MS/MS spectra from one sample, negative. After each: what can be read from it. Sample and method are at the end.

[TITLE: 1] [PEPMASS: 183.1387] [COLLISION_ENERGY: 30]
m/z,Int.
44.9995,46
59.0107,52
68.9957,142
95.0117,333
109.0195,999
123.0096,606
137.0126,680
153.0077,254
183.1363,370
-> C11H19O2-; most likely C11H20O2 as [M-H]-. No structure assigned. Much of the strong signal is not assigned to this ion. The spectrum may be mixed. Retention time: 10.3 min.

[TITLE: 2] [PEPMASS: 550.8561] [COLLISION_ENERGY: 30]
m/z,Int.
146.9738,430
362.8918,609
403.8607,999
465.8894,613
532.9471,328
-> Likely inorganic or metal-containing ion. A better scan would help confirm this. Retention time: 10.3 min.

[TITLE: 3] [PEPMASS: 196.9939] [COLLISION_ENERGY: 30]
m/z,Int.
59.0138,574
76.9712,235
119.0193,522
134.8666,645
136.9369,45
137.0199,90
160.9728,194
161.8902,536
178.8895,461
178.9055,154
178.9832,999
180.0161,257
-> Likely inorganic or metal-containing ion. The spectrum may be mixed. Retention time: 10.3 min.

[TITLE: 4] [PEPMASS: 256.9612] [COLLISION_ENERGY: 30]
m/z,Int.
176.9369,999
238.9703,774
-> Likely inorganic or metal-containing ion. A better scan would help confirm this. The spectrum may be mixed. Retention time: 10.3 min.

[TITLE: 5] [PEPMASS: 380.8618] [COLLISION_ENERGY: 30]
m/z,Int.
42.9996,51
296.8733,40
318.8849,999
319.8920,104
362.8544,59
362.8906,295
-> Likely inorganic or metal-containing ion. The spectrum may be mixed. Retention time: 10.3 min.

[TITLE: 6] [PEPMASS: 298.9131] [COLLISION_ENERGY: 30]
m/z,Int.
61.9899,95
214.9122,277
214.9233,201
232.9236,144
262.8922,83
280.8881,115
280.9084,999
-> Likely inorganic or metal-containing ion. A better scan would help confirm this. The spectrum may be mixed. Retention time: 10.3 min.

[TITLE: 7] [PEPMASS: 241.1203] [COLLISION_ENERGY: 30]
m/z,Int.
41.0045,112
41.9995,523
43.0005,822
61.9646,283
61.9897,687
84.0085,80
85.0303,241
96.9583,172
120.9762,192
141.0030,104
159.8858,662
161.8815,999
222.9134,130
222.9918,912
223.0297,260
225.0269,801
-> Low-mass fragments fit 85.0303 C4H5O2-, 84.0085 C3H2NO2-, 41.0045 C2HO-. No confident formula. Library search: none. The spectrum may be mixed. Retention time: 10.4 min.

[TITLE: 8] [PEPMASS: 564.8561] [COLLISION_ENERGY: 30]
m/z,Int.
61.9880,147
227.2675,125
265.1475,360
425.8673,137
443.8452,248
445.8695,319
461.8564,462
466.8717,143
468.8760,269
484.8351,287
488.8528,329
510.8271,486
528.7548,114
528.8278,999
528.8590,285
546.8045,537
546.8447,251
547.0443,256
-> Losses from the precursor: H2O to 546.8447, 3 H2O to 510.8271. No confident formula. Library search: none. Retention time: 10.4 min.

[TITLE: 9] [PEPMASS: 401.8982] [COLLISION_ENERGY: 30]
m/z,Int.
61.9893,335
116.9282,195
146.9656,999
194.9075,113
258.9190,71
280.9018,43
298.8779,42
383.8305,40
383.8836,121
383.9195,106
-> Likely inorganic or metal-containing ion. The spectrum may be mixed. Retention time: 10.7 min.

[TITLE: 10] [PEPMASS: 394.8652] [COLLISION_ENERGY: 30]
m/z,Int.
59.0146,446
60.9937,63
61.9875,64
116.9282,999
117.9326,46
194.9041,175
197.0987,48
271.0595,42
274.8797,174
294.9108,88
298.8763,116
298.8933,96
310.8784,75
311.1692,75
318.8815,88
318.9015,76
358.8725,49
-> Likely inorganic or metal-containing ion. Retention time: 10.8 min.

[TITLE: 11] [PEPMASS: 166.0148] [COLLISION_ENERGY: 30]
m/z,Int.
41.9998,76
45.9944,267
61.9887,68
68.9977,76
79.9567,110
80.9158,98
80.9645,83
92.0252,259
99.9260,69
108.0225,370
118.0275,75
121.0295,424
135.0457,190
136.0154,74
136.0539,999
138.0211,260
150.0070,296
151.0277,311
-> C7H4NO4-; most likely C7H5NO4 as [M-H]-. No structure assigned. Much of the strong signal is not assigned to this ion. The spectrum may be mixed. Retention time: 11.0 min.

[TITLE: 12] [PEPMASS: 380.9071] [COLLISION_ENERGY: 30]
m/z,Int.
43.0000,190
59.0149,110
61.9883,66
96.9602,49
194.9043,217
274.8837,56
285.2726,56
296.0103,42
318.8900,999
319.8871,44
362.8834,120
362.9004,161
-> Likely inorganic or metal-containing ion. Retention time: 11.1 min.

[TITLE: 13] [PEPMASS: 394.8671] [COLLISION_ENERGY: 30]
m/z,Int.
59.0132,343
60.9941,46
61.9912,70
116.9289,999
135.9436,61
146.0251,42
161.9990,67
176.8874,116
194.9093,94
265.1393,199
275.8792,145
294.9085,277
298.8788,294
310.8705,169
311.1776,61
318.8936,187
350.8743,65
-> Likely inorganic or metal-containing ion. Retention time: 11.2 min.

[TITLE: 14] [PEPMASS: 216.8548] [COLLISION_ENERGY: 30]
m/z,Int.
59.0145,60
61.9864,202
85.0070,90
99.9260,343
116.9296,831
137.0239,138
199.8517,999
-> Likely inorganic or metal-containing ion. Retention time: 11.2 min.

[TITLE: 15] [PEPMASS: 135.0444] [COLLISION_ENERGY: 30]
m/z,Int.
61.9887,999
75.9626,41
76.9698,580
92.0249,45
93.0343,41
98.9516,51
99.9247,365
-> Best ion formula, uncertain: C8H7O2-. A better scan would help confirm this. Much of the strong signal is not assigned to this ion. The spectrum may be mixed. Retention time: 11.3 min.

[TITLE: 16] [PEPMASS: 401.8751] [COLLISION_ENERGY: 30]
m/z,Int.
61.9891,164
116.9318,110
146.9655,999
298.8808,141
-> Likely inorganic or metal-containing ion. The spectrum may be mixed. Retention time: 11.5 min.

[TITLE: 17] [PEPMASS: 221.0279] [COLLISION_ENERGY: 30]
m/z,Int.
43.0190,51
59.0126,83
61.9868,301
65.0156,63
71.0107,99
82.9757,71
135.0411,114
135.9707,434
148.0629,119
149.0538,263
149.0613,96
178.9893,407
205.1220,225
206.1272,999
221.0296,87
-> Low-mass fragments fit 59.0126 C2H3O2-, 43.0190 C2H3O-. No confident formula. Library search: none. The spectrum may be mixed. Retention time: 11.5 min.

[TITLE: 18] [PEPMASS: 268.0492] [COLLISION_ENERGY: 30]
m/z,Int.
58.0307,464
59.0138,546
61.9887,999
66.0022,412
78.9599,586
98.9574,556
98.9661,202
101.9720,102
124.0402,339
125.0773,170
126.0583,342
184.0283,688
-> Low-mass fragments fit 59.0138 C2H3O2-, 58.0307 C2H4NO-. No confident formula. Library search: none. The spectrum may be mixed. Retention time: 11.6 min.

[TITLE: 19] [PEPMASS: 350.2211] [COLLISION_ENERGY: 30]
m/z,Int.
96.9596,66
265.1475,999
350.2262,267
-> Best ion formula, uncertain: C22H28N3O-. The spectrum may be mixed. Retention time: 11.6 min.

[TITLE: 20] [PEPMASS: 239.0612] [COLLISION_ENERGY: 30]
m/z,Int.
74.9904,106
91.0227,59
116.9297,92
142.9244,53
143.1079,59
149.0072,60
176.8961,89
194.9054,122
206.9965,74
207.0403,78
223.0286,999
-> Tentative formulas, best first: C8H15O6S- 0.11; C9H11N4O2S- 0.10. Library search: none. Retention time: 11.6 min.

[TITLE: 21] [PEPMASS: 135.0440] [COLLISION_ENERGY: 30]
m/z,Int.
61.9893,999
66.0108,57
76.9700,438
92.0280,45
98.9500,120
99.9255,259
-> Best ion formula, uncertain: C8H7O2-. A better scan would help confirm this. Much of the strong signal is not assigned to this ion. The spectrum may be mixed. Retention time: 11.7 min.

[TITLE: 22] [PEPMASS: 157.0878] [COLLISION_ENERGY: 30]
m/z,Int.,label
41.9981,41,
59.0139,999,C2H3O2- (loss of C6H10O)
61.0191,77,
76.9718,145,
78.9669,47,
98.9520,62,
138.9344,75,
-> Best ion formula, uncertain: C8H13O3-. The spectrum may be mixed. Retention time: 11.7 min.

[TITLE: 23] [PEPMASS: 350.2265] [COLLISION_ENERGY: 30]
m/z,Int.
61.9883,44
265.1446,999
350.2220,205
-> Best ion formula, uncertain: C22H28N3O-. The spectrum may be mixed. Retention time: 11.8 min.

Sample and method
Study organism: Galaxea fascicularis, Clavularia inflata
Acquired on: ABI Sciex 6600 TripleTOF
Preparation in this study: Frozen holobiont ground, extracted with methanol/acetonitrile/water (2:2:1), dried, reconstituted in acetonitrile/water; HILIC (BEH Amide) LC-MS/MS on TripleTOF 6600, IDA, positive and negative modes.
Method: HILIC, negative mode
Time: 72 h
Treatment: control (27 °C)
Material: whole coral holobiont
Study: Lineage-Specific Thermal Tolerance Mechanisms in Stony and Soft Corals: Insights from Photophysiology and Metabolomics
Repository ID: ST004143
